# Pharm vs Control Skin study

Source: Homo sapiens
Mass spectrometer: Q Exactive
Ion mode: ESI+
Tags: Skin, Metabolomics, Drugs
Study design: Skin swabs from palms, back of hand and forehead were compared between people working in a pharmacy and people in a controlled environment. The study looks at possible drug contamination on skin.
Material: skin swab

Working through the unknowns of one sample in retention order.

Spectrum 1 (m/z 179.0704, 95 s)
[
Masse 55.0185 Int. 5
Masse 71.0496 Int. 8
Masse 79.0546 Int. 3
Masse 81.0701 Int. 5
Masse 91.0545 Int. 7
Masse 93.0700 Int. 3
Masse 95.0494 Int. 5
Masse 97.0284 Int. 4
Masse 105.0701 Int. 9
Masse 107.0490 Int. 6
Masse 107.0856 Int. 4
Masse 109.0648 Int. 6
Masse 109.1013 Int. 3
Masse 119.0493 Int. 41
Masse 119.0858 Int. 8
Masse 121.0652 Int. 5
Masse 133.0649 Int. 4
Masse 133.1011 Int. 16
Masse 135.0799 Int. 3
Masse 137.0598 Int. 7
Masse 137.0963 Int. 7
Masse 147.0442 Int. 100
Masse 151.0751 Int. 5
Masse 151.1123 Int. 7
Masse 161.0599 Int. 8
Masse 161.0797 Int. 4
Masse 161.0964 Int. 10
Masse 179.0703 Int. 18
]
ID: Tentatively Methyl 4-hydroxycinnamate, COC(=O)C=Cc1ccc(O)cc1 or a related isomer (C10H10O3, [M+H]+). Estimated probability 0.53.
Candidates for C10H10O3 [M+H]+, with the chance of each: Methyl 4-hydroxycinnamate, COC(=O)C=Cc1ccc(O)cc1 (0.39); Coniferyl aldehyde, COc1cc(C=CC=O)ccc1O (0.07); not listed (0.54)
Peak formulas, by exact mass: 55.0185: C3H3O+; 71.0496: C4H7O+; 81.0701: C6H9+ (loss of C4H2O3); 91.0545: C7H7+ (loss of C3H4O3); 95.0494: C6H7O+ (loss of C4H4O2); 105.0701: C8H9+ (loss of C2H2O3); 107.0490: C7H7O+ (loss of C3H4O2); 109.0648: C7H9O+ (loss of C3H2O2); 119.0493: C8H7O+ (loss of C2H4O2); 121.0652: C8H9O+ (loss of C2H2O2); 137.0598: C8H9O2+ (loss of C2H2O); 147.0442: C9H7O2+ (loss of CH4O); 151.0751: C9H11O2+ (loss of CO); 161.0599: C10H9O2+ (loss of H2O); 179.0703: precursor

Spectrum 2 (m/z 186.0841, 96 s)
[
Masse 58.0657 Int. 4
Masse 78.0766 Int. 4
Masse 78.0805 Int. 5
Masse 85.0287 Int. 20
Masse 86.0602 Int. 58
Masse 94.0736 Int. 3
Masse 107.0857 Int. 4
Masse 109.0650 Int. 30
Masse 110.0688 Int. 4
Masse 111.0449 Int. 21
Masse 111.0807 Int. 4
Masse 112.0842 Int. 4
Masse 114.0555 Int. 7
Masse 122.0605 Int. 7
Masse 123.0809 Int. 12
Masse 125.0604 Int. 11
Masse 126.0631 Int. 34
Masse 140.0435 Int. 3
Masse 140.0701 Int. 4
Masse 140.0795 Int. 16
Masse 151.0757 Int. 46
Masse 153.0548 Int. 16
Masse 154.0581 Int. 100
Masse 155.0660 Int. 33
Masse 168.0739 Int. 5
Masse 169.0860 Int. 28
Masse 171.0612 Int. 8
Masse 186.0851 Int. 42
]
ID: The ion is C9H13O4+. What was isolated is the M+1 isotope of that ion.

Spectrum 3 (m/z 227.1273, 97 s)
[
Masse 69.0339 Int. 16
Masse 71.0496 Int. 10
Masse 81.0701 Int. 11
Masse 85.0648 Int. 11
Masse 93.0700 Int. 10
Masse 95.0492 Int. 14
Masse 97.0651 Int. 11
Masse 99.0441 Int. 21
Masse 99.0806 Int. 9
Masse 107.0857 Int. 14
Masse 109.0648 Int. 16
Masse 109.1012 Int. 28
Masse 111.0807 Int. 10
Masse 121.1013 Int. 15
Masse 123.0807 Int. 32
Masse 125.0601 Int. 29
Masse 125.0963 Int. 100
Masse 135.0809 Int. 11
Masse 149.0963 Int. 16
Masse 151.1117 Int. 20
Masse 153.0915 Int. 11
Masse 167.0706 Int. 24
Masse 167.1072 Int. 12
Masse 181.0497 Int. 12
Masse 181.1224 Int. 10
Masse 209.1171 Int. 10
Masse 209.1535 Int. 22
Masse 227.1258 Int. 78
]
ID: Mass differences fit H2O to 209.1171, C2H4O2 to 167.1072, C6H10O4 to 81.0701. Ranked ion formulas (unconfirmed): C12H19O4+, score 0.87. If right, neutral C12H18O4, [M+H]+. Assuming C12H19O4+: fragment formulas: 209.1171 C12H17O3+, 181.1224 C11H17O2+, 167.1072 C10H15O2+, 167.0706 C9H11O3+, 153.0915 C9H13O2+, 151.1117 C10H15O+, 149.0963 C10H13O+, 135.0809 C9H11O+, 125.0963 C8H13O+, 125.0601 C7H9O2+, 121.1013 C9H13+, 111.0807 C7H11O+, 109.1012 C8H13+, 109.0648 C7H9O+, 107.0857 C8H11+, 99.0806 C6H11O+, 99.0441 C5H7O2+, 97.0651 C6H9O+, 95.0492 C6H7O+, 93.0700 C7H9+, 85.0648 C5H9O+, 81.0701 C6H9+, 71.0496 C4H7O+, 69.0339 C4H5O+.

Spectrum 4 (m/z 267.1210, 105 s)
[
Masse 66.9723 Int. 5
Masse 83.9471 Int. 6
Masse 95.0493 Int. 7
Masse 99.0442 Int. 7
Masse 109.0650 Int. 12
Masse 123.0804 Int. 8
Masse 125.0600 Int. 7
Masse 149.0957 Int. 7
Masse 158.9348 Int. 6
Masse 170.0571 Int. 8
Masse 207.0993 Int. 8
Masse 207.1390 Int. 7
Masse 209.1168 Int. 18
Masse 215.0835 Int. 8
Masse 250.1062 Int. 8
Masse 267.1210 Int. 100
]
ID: Ion formula probably C12H20NaO5+. This scan alone may not settle the call. Estimated probability 0.73.
Peak formulas, by exact mass: 95.0493: C6H7O+; 99.0442: C5H7O2+; 109.0650: C7H9O+; 125.0600: C7H9O2+; 149.0957: C10H13O+; 170.0571: C8H10O4+•; 207.0993: C10H16NaO3+ (loss of C2H4O2); 209.1168: C12H17O3+ (loss of H3NaO2); 267.1210: precursor

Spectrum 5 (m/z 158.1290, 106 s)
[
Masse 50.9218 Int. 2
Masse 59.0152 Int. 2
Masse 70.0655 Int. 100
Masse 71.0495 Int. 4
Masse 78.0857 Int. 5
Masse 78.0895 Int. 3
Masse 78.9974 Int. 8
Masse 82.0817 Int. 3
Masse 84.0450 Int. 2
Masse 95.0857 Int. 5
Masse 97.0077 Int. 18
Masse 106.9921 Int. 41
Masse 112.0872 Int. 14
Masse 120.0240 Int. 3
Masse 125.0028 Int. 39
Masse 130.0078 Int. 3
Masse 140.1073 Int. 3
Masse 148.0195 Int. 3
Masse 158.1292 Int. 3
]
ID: Ion formula probably C7H16N3O+. Estimated probability 0.57.
Peak formulas, by exact mass: 70.0655: C4H8N+ (loss of C3H8N2O); 112.0872: C5H10N3+ (loss of C2H6O); 158.1292: precursor

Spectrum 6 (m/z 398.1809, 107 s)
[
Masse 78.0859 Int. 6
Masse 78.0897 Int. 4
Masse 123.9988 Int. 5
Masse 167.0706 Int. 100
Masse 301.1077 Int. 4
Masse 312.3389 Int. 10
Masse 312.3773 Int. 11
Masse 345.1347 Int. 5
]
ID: Ion formula probably C19H28NO8+. This scan alone may not settle the call. Estimated probability 0.84.
Peak formulas, by exact mass: 167.0706: C9H11O3+; 301.1077: C17H17O5+ (loss of C2H11NO3); 345.1347: C19H21O6+ (loss of 2 H2O + NH3)

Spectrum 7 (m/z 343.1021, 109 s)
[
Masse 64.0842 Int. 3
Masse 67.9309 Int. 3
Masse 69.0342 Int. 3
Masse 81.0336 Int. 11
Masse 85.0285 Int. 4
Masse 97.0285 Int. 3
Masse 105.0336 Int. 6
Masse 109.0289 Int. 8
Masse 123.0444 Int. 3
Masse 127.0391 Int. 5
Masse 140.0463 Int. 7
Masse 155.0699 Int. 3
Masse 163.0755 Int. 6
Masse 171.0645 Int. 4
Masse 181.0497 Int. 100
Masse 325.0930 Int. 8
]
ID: Tentatively COc1cc(C(=O)OCC2OC(O)C(O)C(O)C2O)cc(OC)c1O or a related isomer (C15H20O10, [M+H-H2O]+). Estimated probability 0.58.
Candidates for C15H20O10 [M+H-H2O]+, with the chance of each: COc1cc(C(=O)OCC2OC(O)C(O)C(O)C2O)cc(OC)c1O (0.58); Benzoic acid + 1O, 2MeO, O-Hex, COc1cc(C(=O)OC2OC(CO)C(O)C(O)C2O)cc(OC)c1O (0.05); not listed (0.37)
Peak formulas, by exact mass: 81.0336: C5H5O+; 85.0285: C4H5O2+; 105.0336: C7H5O+; 109.0289: C6H5O2+; 127.0391: C6H7O3+; 163.0755: C10H11O2+; 181.0497: C9H9O4+; 325.0930: C15H17O8+ (loss of H2O)

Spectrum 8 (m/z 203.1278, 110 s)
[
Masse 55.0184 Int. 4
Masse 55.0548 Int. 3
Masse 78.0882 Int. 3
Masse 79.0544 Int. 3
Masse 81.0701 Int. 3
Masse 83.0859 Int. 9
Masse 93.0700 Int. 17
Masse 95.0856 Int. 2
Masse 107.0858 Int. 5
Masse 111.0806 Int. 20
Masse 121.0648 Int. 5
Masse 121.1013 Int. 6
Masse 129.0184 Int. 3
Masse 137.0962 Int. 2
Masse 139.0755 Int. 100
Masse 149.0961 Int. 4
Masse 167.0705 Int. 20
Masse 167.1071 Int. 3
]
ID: Tentatively Sebacic acid, O=C(O)CCCCCCCCC(=O)O or a related isomer (C10H18O4, [M+H]+). Estimated probability 0.52.
Candidates for C10H18O4 [M+H]+, with the chance of each: Sebacic acid, O=C(O)CCCCCCCCC(=O)O (0.43); not listed (0.57)
Peak formulas, by exact mass: 55.0184: C3H3O+; 83.0859: C6H11+; 93.0700: C7H9+; 107.0858: C8H11+ (loss of C2H8O4); 111.0806: C7H11O+ (loss of C3H8O3); 121.0648: C8H9O+ (loss of C2H10O3); 121.1013: C9H13+ (loss of CH6O4); 139.0755: C8H11O2+ (loss of C2H8O2)

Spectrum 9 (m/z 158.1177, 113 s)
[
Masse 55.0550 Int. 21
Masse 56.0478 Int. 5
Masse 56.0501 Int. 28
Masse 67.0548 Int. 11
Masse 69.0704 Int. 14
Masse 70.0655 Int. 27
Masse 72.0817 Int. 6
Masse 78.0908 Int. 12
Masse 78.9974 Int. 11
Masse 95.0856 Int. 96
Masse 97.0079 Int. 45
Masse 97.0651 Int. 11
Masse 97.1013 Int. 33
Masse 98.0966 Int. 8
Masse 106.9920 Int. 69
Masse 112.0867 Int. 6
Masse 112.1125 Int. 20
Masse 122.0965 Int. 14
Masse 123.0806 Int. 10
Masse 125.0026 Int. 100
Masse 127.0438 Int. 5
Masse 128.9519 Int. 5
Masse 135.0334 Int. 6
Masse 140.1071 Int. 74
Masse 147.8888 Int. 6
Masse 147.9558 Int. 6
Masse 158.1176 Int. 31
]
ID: The ion is C8H16NO2+. Estimated probability 0.99.
Peak formulas, by exact mass: 55.0550: C4H7+; 56.0501: C3H6N+; 67.0548: C5H7+ (loss of C3H9NO2); 69.0704: C5H9+ (loss of C3H7NO2); 70.0655: C4H8N+ (loss of C4H8O2); 72.0817: C4H10N+ (loss of C4H6O2); 95.0856: C7H11+ (loss of CH5NO2); 97.0651: C6H9O+ (loss of C2H7NO); 97.1013: C7H13+ (loss of CH3NO2); 98.0966: C6H12N+ (loss of C2H4O2); 112.1125: C7H14N+ (loss of CH2O2); 122.0965: C8H12N+ (loss of 2 H2O); 140.1071: C8H14NO+ (loss of H2O); 158.1176: precursor

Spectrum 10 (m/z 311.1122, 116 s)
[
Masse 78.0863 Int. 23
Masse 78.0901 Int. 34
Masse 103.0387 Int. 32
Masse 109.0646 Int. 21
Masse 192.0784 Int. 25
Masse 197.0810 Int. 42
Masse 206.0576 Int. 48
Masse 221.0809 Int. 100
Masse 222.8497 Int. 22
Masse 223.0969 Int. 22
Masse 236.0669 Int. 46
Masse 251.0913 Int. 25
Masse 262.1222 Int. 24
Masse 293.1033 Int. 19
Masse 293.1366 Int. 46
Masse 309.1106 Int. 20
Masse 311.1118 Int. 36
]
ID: Ion formula probably C15H19O7+. This scan alone may not settle the call. Estimated probability 0.76.
Peak formulas, by exact mass: 103.0387: C4H7O3+; 109.0646: C7H9O+; 192.0784: C11H12O3+•; 197.0810: C10H13O4+; 206.0576: C11H10O4+•; 221.0809: C12H13O4+ (loss of C3H6O3); 223.0969: C12H15O4+ (loss of C3H4O3); 251.0913: C13H15O5+ (loss of C2H4O2); 293.1033: C15H17O6+ (loss of H2O); 311.1118: precursor

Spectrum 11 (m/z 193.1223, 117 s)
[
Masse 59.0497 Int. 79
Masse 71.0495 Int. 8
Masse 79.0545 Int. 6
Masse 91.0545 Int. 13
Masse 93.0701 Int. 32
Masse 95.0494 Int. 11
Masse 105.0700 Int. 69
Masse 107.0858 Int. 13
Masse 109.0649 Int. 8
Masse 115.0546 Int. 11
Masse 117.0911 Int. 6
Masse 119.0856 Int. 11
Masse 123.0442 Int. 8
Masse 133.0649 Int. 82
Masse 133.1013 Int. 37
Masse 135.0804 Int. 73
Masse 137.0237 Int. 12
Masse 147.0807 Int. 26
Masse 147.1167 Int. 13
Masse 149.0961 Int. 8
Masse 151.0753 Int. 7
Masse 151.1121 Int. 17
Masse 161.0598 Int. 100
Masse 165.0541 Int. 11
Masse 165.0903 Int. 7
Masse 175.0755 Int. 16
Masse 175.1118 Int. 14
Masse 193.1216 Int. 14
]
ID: The ion is C12H17O2+. Estimated probability 0.99.
Peak formulas, by exact mass: 59.0497: C3H7O+; 71.0495: C4H7O+; 79.0545: C6H7+; 91.0545: C7H7+; 93.0701: C7H9+; 95.0494: C6H7O+ (loss of C6H10O); 105.0700: C8H9+ (loss of C4H8O2); 107.0858: C8H11+ (loss of C4H6O2); 109.0649: C7H9O+ (loss of C5H8O); 115.0546: C9H7+ (loss of C3H10O2); 117.0911: C6H13O2+ (loss of C6H4); 119.0856: C9H11+ (loss of C3H6O2); 123.0442: C7H7O2+ (loss of C5H10); 133.0649: C9H9O+ (loss of C3H8O); 133.1013: C10H13+ (loss of C2H4O2); 135.0804: C9H11O+ (loss of C3H6O); 147.0807: C10H11O+ (loss of C2H6O); 147.1167: C11H15+ (loss of CH2O2); 149.0961: C10H13O+ (loss of C2H4O); 151.0753: C9H11O2+ (loss of C3H6); 151.1121: C10H15O+ (loss of C2H2O); 165.0903: C10H13O2+ (loss of C2H4); 175.1118: C12H15O+ (loss of H2O); 193.1216: precursor

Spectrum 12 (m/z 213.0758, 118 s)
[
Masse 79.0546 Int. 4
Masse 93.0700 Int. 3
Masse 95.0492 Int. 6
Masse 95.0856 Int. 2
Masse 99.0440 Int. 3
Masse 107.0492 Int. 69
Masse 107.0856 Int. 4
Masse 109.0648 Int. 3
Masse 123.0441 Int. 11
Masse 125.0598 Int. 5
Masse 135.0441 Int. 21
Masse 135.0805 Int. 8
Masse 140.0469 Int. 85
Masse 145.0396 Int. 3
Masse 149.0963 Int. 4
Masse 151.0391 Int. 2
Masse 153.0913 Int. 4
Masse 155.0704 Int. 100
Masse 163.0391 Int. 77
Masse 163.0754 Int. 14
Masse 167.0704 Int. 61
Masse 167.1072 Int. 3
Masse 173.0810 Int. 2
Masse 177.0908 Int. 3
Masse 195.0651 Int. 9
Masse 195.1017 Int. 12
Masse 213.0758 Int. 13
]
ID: Likely Danielone, COc1cc(C(=O)CO)cc(OC)c1O (C10H12O5, [M+H]+). Class: Organooxygen compounds. Estimated probability 0.74.
Candidates for C10H12O5 [M+H]+, with the chance of each: Danielone, COc1cc(C(=O)CO)cc(OC)c1O (0.74); not listed (0.26)
Peak formulas, by exact mass: 95.0492: C6H7O+; 107.0492: C7H7O+; 123.0441: C7H7O2+ (loss of C3H6O3); 125.0598: C7H9O2+ (loss of C3H4O3); 135.0441: C8H7O2+ methylenedioxybenzyl or methoxybenzoyl; 135.0805: C9H11O+ (loss of CH2O4); 140.0469: C7H8O3+•; 155.0704: C8H11O3+ (piece *c1cc(OC)c(O)c(OC)c1); 163.0391: C9H7O3+ (loss of CH6O2); 167.0704: C9H11O3+ (loss of CH2O2); 195.0651: C10H11O4+ (loss of H2O); 213.0758: precursor

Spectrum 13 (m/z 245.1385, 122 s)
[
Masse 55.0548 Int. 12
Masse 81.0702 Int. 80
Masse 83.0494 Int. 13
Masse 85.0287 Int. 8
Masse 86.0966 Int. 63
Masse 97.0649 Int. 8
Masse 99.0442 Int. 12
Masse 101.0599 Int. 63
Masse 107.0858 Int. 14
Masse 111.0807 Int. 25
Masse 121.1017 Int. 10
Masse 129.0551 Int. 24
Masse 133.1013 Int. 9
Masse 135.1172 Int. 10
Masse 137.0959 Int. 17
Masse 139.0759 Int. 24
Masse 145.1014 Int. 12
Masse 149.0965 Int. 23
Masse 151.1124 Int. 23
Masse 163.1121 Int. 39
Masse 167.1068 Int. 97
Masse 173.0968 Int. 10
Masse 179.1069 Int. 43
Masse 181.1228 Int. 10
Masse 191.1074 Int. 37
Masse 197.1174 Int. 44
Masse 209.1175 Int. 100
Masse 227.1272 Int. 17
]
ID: Mass differences fit H2O to 227.1272, 2 H2O to 209.1175, 3 H2O to 191.1074. By mass alone: 167.1068 C10H15O2+, 151.1124 C10H15O+, 139.0759 C8H11O2+, 137.0959 C9H13O+, 135.1172 C10H15+, 129.0551 C6H9O3+, 121.1017 C9H13+, 111.0807 C7H11O+, 107.0858 C8H11+, 101.0599 C5H9O2+, 99.0442 C5H7O2+, 97.0649 C6H9O+, 86.0966 C5H12N+, 85.0287 C4H5O2+, 83.0494 C5H7O+, 81.0702 C6H9+. Possible markers: 86.0966 (leucine or isoleucine immonium).

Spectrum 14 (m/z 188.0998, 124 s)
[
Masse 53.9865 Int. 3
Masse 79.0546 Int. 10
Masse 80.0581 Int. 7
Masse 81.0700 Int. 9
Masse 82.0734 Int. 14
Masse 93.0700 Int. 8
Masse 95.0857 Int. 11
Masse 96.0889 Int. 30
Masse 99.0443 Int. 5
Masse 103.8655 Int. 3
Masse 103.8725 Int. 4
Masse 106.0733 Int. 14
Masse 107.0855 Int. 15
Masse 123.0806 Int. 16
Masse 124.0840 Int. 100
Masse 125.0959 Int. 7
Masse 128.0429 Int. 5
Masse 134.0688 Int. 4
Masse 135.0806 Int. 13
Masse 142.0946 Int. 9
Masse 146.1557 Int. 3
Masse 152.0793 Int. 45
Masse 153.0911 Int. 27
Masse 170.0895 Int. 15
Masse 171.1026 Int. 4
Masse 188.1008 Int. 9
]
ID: The ion is C9H15O4+. What was isolated is the M+1 isotope of that ion.

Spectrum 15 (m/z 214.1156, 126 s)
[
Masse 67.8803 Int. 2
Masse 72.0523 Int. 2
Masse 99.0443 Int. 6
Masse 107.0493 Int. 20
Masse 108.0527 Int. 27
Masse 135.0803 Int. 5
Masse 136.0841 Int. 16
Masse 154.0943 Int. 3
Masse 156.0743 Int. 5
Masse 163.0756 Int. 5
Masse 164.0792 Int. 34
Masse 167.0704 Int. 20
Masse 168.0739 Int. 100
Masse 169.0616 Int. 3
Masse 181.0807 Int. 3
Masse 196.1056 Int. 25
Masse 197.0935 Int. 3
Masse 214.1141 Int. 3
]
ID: The ion is C11H17O4+. What was isolated is the M+1 isotope of that ion.

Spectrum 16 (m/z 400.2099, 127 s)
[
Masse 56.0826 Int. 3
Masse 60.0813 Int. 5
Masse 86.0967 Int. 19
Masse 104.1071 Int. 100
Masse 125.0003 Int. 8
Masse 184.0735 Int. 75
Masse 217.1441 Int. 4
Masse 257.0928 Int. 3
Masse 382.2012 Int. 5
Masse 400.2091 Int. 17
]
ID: Tentatively the lipid LPC 8:0;O (C16H34NO8P, [M+H]+). Estimated probability 0.62.
Peak formulas, by exact mass: 60.0813: C3H10N+; 86.0967: C5H12N+; 104.1071: C5H14NO+; 125.0003: C2H6O4P+; 184.0735: C5H15NO4P+; 217.1441: C11H21O4+; 400.2091: precursor

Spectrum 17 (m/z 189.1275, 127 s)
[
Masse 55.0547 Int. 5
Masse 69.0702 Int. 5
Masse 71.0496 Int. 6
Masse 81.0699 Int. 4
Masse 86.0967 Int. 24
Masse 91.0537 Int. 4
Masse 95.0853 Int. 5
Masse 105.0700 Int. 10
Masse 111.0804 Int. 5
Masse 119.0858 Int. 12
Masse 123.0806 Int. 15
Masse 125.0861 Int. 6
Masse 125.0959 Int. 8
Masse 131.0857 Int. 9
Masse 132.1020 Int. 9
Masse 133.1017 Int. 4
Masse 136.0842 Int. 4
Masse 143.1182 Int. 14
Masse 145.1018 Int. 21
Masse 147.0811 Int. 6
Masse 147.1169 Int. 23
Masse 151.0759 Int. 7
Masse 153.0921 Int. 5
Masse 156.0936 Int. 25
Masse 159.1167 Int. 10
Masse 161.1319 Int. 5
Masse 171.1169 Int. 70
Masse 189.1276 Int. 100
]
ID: Mass differences fit H2O to 171.1169, CH2O to 159.1167, C2H2O to 147.1169. By mass alone: 171.1169 C13H15+, 159.1167 C12H15+, 147.1169 C11H15+, 145.1018 C11H13+, 133.1017 C10H13+, 131.0857 C10H11+, 119.0858 C9H11+, 111.0804 C7H11O+, 105.0700 C8H9+, 95.0853 C7H11+, 81.0699 C6H9+, 71.0496 C4H7O+, 69.0702 C5H9+, 55.0547 C4H7+.

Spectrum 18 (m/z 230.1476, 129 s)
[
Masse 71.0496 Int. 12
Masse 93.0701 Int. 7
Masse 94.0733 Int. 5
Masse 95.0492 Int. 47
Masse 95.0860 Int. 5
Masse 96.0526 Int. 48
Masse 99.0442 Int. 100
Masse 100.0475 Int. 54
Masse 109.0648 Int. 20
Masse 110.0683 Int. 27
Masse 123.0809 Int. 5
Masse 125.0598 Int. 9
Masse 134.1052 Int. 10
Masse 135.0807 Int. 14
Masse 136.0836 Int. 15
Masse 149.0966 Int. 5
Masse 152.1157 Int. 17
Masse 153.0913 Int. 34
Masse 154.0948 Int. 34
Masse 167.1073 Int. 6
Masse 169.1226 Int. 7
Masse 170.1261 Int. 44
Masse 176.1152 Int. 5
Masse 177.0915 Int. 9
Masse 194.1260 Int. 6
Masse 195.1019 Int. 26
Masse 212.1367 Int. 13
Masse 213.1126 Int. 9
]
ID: The ion is C12H21O4+. What was isolated is the M+1 isotope of that ion.

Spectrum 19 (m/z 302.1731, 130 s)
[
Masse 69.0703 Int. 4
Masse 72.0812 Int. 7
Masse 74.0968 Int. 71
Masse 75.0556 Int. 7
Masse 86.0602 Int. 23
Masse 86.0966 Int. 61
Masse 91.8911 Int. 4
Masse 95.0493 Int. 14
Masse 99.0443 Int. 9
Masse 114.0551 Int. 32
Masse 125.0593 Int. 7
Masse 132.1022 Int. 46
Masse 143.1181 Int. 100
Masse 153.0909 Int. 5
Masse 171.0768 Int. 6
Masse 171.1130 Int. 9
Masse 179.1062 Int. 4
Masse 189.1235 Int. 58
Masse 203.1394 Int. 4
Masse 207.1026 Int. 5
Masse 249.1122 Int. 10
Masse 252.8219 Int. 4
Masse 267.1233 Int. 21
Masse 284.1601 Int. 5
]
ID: By mass alone: 171.1130 C8H15N2O2+, 171.0768 C7H11N2O3+, 143.1181 C7H15N2O+, 132.1022 C6H14NO2+, 114.0551 C5H8NO2+, 99.0443 C5H7O2+, 95.0493 C6H7O+, 86.0966 C5H12N+, 86.0602 C4H8NO+, 75.0556 C2H7N2O+, 74.0968 C4H12N+, 72.0812 C4H10N+. Possible markers: 86.0966 (leucine or isoleucine immonium).
